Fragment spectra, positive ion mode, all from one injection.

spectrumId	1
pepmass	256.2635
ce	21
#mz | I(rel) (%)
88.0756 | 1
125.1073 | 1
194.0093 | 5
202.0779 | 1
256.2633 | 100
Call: Composition C16H34NO+; not identified further. Possibly formed in the source. The spectrum may be mixed. Retention 1151 s.

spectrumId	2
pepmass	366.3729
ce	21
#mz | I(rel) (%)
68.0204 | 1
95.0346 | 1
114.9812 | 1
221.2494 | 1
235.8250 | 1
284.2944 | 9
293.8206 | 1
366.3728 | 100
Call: Ion formula probably C24H48NO+. Estimated probability 0.52. Retention 1157 s.
Possible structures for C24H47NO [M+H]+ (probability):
- N-cyclohexyloctadecanamide, CCCCCCCCCCCCCCCCCC(=O)NC1CCCCC1 12%
- other 88%
Annotated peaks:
- m/z 366.3728 precursor
- m/z 284.2944 C18H38NO+ (loss of C6H10)

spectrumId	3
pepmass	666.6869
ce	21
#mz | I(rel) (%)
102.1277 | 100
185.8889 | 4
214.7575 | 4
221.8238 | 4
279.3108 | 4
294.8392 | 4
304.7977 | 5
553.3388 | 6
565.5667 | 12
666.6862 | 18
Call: Candidate ion formulas, none certain: C42H88N3O2+ 0.11. Retention 1157 s.

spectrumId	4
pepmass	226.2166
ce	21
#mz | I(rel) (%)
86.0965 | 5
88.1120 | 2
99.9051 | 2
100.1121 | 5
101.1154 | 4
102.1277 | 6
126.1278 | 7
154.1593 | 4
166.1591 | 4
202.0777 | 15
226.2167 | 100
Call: Ion formula probably C14H28NO+. A better scan would help confirm this. Estimated probability 0.82. Retention 1152 s.
Annotated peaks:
- m/z 226.2167 precursor
- m/z 166.1591 C11H20N+ (loss of C3H8O)
- m/z 154.1593 C10H20N+ (loss of C4H8O)
- m/z 126.1278 C8H16N+
- m/z 102.1277 C6H16N+
- m/z 100.1121 C6H14N+
- m/z 88.1120 C5H14N+
- m/z 86.0965 C5H12N+

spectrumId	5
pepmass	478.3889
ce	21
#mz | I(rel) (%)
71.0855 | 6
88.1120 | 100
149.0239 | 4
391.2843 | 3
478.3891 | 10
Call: Ion formula probably C29H52NO4+. Estimated probability 0.78. Retention 1158 s.
Annotated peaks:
- m/z 478.3891 precursor
- m/z 88.1120 C5H14N+
- m/z 71.0855 C5H11+

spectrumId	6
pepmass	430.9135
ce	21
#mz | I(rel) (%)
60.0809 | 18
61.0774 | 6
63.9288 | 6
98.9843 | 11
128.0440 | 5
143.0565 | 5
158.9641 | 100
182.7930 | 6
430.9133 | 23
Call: Reads as inorganic or metal-containing ion. Estimated probability 0.80. The spectrum may be mixed. Retention 1155 s.

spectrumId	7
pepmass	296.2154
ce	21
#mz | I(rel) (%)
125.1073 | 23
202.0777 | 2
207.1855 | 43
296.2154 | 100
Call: Candidate ion formulas, none certain: C16H30N3S+ 0.88. If right, neutral C16H29N3S, [M+H]+. Under C16H30N3S+: main product ions: 207.1855 C13H23N2+, 125.1073 C7H13N2+. Retention 1152 s.

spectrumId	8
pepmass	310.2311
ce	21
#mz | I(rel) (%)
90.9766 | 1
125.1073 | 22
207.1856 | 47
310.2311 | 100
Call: Ion formula probably C17H32N3S+. Estimated probability 0.56. Retention 1158 s.
Possible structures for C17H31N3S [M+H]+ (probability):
- N,N'-dicyclohexylthiomorpholine-4-carboximidamide, C1CCC(N=C(NC2CCCCC2)N2CCSCC2)CC1 46%
- other 54%
Annotated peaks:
- m/z 310.2311 precursor
- m/z 207.1856 C13H23N2+
- m/z 125.1073 C7H13N2+

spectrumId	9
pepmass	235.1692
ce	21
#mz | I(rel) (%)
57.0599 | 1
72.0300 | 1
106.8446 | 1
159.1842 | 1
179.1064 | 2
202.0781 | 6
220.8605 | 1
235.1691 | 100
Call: Composition C15H23O2+; not identified further. A better scan would help confirm this. Retention 1153 s.

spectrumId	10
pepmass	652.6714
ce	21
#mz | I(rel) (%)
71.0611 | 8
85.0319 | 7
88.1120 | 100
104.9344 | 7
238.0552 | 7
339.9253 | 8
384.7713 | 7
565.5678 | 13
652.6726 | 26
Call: Candidate ion formulas, none certain: C41H86N3O2+ 0.22. Retention 1150 s.

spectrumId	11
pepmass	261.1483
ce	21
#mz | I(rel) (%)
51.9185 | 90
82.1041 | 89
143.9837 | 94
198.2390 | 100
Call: Composition C16H21O3+; not identified further. A better scan would help confirm this. Retention 1156 s.

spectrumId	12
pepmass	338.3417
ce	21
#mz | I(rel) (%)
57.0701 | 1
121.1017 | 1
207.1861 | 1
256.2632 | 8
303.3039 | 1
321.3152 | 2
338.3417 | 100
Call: Ion C22H44NO+, likely [M+H]+ of C22H43NO; structure open. Estimated probability 0.86. Retention 1154 s.
Annotated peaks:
- m/z 338.3417 precursor
- m/z 321.3152 C22H41O+ (loss of NH3)
- m/z 303.3039 C22H39+ (loss of H2O + NH3)
- m/z 256.2632 C16H34NO+ (loss of C6H10)
- m/z 121.1017 C9H13+
- m/z 57.0701 C4H9+

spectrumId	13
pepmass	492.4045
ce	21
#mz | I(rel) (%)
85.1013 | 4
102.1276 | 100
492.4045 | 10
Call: Ion formula probably C30H54NO4+. Estimated probability 0.69. Retention 1156 s.
Annotated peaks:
- m/z 492.4045 precursor
- m/z 102.1276 C6H16N+
- m/z 85.1013 C6H13+

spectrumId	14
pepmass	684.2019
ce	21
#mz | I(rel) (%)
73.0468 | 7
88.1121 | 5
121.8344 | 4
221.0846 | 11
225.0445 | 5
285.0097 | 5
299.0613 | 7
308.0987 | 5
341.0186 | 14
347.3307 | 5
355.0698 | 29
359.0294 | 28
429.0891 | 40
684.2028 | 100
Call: Reads as siloxane background ion. Estimated probability 0.95. Retention 1156 s.

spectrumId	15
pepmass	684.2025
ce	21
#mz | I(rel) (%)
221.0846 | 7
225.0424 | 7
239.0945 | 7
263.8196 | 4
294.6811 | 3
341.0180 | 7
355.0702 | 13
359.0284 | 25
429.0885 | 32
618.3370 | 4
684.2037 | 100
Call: Reads as siloxane background ion. Estimated probability 0.95. Retention 1147 s.

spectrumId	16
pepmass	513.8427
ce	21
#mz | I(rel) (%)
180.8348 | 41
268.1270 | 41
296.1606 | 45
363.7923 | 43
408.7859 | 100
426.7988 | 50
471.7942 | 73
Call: Reads as inorganic or metal-containing ion. Estimated probability 0.65. Retention 1149 s.

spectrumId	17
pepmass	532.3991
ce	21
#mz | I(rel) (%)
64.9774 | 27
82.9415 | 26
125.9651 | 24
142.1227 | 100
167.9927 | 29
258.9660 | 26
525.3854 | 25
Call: Ion formula probably C32H54NO5+. A better scan would help confirm this. Estimated probability 0.74. Retention 1156 s.
Annotated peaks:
- m/z 142.1227 C8H16NO+

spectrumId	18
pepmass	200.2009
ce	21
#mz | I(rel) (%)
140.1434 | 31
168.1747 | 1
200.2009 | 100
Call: Ion C12H26NO+, likely [M+H]+ of C12H25NO; structure open. Estimated probability 0.76. Retention 1150 s.
Annotated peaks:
- m/z 200.2009 precursor
- m/z 140.1434 C9H18N+ (loss of C3H8O)

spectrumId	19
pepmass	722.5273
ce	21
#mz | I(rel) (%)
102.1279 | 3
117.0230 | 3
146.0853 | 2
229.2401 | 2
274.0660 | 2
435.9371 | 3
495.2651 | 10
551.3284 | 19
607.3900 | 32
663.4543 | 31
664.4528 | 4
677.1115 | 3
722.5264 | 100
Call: Losses from the precursor: C3H9N to 663.4543. Retention 1148 s.

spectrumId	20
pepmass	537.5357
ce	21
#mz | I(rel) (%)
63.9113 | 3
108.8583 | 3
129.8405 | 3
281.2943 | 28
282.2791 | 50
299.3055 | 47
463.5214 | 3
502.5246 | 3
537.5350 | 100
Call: Likely N-[2-(hexadecanoylamino)ethyl]hexadecanamide, CCCCCCCCCCCCCCCC(=O)NCCNC(=O)CCCCCCCCCCCCCCC or a close isomer (C34H68N2O2, [M+H]+). Likely class: Fatty Acyls. Estimated probability 0.71. Retention 1157 s.
Possible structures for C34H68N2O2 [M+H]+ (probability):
- N-[2-(hexadecanoylamino)ethyl]hexadecanamide, CCCCCCCCCCCCCCCC(=O)NCCNC(=O)CCCCCCCCCCCCCCC 71%
- 2-hexyl-N-[2-(2-hexyldecanoylamino)ethyl]decanamide, CCCCCCCCC(CCCCCC)C(=O)NCCNC(=O)C(CCCCCC)CCCCCCCC 4%
- other 25%
Annotated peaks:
- m/z 537.5350 precursor
- m/z 299.3055 C18H39N2O+
- m/z 282.2791 C18H36NO+
- m/z 281.2943 C18H37N2+

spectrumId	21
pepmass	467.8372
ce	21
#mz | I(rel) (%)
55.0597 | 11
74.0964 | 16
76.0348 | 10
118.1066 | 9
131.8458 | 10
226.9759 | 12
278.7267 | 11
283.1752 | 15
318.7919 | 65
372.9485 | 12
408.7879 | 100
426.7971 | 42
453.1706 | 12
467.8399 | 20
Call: Reads as inorganic or metal-containing ion. Estimated probability 0.80. The spectrum may be mixed. Retention 1156 s.

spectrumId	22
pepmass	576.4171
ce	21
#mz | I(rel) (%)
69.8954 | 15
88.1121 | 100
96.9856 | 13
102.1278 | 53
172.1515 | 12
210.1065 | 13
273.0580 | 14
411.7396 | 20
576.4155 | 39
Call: Not annotated. Retention 1149 s.

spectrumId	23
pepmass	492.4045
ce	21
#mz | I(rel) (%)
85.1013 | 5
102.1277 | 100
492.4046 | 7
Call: Ion formula probably C30H54NO4+. A better scan would help confirm this. Estimated probability 0.80. Retention 1147 s.
Annotated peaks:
- m/z 492.4046 precursor
- m/z 85.1013 C6H13+

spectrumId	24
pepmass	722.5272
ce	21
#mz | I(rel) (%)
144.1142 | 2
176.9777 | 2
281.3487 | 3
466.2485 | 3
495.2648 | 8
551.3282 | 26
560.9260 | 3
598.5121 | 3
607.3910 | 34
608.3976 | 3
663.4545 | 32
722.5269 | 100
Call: Losses from the precursor: C3H9N to 663.4545. Candidate ion formulas, none certain: C45H73NO4P+ 0.44. Retention 1156 s.

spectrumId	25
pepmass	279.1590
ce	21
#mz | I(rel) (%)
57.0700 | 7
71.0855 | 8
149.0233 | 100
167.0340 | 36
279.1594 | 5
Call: Tentatively MEHP, CCCCC(CC)COC(=O)c1ccccc1C(=O)O (C16H22O4, [M+H]+). Likely class: Benzene and substituted derivatives. Estimated probability 0.67. Retention 1157 s.
Possible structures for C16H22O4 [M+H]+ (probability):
- MEHP, CCCCC(CC)COC(=O)c1ccccc1C(=O)O 67%
- Octyl hydrogen phthalate, CCCCCCCCOC(=O)c1ccccc1C(=O)O 4%
- other 29%
Annotated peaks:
- m/z 279.1594 precursor
- m/z 167.0340 C8H7O4+
- m/z 149.0233 C8H5O3+
- m/z 71.0855 C5H11+
- m/z 57.0700 C4H9+

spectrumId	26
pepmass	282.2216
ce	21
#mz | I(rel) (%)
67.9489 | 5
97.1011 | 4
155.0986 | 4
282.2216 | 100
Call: Ion formula probably C20H28N+. Retention 1148 s.

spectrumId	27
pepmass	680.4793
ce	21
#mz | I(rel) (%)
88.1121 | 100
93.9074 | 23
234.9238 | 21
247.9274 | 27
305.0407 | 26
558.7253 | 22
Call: Ion formula probably C42H67NO4P+. Another ion of the same compound would help confirm this. Retention 1154 s.

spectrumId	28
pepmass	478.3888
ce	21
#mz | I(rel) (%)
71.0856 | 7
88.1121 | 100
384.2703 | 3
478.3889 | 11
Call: Ion formula probably C29H52NO4+. Likely class: Steroids and steroid derivatives. Estimated probability 0.74. Retention 1149 s.
Annotated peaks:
- m/z 478.3889 precursor
- m/z 88.1121 C5H14N+
- m/z 71.0856 C5H11+

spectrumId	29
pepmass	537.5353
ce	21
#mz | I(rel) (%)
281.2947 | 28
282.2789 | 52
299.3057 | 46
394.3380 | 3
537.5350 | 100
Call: [M+H]+ of C34H68N2O2; a weak lead is N-[2-(hexadecanoylamino)ethyl]hexadecanamide, CCCCCCCCCCCCCCCC(=O)NCCNC(=O)CCCCCCCCCCCCCCC or something close to it. Likely class: Fatty Acyls. Estimated probability 0.51. Retention 1149 s.
Possible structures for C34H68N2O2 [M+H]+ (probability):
- N-[2-(hexadecanoylamino)ethyl]hexadecanamide, CCCCCCCCCCCCCCCC(=O)NCCNC(=O)CCCCCCCCCCCCCCC 40%
- other 60%
Annotated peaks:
- m/z 537.5350 precursor
- m/z 299.3057 C18H39N2O+
- m/z 282.2789 C18H36NO+
- m/z 281.2947 C18H37N2+

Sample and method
Sample origin: Homo sapiens; human cytomegalovirus
MS platform: Thermo Orbitrap Exploris 240
Preparation in this study: Cells scraped in cold 50% methanol, two chloroform extractions, dried under nitrogen, resuspended in chloroform:methanol:isopropanol 1:1:1. Reversed-phase Kinetex C18 LC, Orbitrap Exploris 240, positive mode.
Study design: Human foreskin fibroblasts infected with HCMV were treated with the viral DNA synthesis inhibitor phosphonoacetic acid or water vehicle. The study tests whether late viral gene expression is required for the increase in phosphatidylcholine lipids seen in infection.
Material: cultured primary fibroblast cells
Treatment: HCMV infection with vehicle (water)
Method: positive mode, reversed phase C18
Time: 72 hours post infection
Strain: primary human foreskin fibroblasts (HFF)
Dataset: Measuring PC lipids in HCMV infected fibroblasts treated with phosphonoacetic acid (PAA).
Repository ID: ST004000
